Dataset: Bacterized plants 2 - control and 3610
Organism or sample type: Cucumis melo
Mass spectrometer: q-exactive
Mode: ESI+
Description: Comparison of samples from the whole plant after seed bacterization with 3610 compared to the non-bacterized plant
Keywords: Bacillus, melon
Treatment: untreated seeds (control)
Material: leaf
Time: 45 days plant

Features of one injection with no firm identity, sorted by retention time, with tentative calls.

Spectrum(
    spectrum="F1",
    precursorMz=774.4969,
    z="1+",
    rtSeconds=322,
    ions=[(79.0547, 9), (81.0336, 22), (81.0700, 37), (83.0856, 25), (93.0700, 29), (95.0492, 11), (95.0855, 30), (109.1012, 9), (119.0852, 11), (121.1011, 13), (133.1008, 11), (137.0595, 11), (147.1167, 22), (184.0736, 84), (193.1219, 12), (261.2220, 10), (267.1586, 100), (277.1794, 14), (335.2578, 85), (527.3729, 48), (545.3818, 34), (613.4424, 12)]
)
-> Small ions: 147.1167 C11H15+, 133.1008 C10H13+, 121.1011 C9H13+, 119.0852 C9H11+, 109.1012 C8H13+, 95.0855 C7H11+, 95.0492 C6H7O+, 93.0700 C7H9+, 83.0856 C6H11+, 81.0700 C6H9+, 81.0336 C5H5O+, 79.0547 C6H7+.

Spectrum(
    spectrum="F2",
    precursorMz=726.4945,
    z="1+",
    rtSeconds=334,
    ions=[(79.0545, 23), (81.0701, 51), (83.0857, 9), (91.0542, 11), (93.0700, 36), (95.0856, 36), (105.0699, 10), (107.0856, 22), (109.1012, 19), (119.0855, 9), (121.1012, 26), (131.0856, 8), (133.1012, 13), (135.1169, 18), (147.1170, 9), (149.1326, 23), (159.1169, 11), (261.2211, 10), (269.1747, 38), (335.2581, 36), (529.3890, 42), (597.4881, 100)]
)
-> Ranked ion formulas (unconfirmed): C43H68NO8+ (100% of fragment height). Assuming C43H68NO8+: assigned ions: 597.4881 C39H65O4+, 529.3890 C33H53O5+, 335.2581 C21H35O3+, 269.1747 C15H25O4+, 261.2211 C18H29O+, 159.1169 C12H15+, 149.1326 C11H17+, 147.1170 C11H15+, 135.1169 C10H15+, 133.1012 C10H13+, 131.0856 C10H11+, 121.1012 C9H13+, 119.0855 C9H11+, 109.1012 C8H13+, 107.0856 C8H11+, 105.0699 C8H9+, 95.0856 C7H11+, 93.0700 C7H9+, 91.0542 C7H7+, 83.0857 C6H11+, 81.0701 C6H9+, 79.0545 C6H7+.

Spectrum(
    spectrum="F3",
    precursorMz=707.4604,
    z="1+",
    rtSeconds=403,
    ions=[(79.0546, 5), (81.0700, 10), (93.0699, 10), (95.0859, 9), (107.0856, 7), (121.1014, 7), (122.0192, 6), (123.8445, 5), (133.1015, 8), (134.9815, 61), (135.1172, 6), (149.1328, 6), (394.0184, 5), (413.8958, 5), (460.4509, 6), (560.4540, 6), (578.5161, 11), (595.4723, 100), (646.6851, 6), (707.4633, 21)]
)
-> C38H69NaO8P+; most likely C38H69O8P as [M+Na]+. No structure assigned.

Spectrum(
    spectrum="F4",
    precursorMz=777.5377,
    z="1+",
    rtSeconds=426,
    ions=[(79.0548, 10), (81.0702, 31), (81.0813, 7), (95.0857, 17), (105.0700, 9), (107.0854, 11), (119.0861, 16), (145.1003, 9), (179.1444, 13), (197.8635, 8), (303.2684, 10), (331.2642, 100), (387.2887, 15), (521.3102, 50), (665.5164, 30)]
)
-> Small ions: 119.0861 C9H11+, 107.0854 C8H11+, 105.0700 C8H9+, 95.0857 C7H11+, 81.0702 C6H9+, 79.0548 C6H7+.

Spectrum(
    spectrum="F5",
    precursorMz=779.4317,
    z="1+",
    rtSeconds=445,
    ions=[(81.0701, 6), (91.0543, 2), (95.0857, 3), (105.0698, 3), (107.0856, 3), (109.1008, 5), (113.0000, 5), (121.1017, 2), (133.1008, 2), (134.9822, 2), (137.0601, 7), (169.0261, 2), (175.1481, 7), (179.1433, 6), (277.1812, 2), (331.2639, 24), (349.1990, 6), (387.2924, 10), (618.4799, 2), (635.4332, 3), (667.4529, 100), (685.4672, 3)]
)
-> Small ions: 137.0601 C8H9O2+, 81.0701 C6H9+.

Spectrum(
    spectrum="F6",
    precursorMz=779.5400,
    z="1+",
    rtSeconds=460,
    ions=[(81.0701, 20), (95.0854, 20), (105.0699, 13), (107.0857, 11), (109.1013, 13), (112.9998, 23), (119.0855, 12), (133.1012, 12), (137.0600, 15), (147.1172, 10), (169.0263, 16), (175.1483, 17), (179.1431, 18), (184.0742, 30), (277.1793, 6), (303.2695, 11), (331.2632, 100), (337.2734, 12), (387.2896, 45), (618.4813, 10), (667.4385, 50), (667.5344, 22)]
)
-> A weak lead: PC 34:3, C42H78NO8P, [M+Na]+. What was isolated is the M+1 isotope of that ion. Estimated probability 0.68.
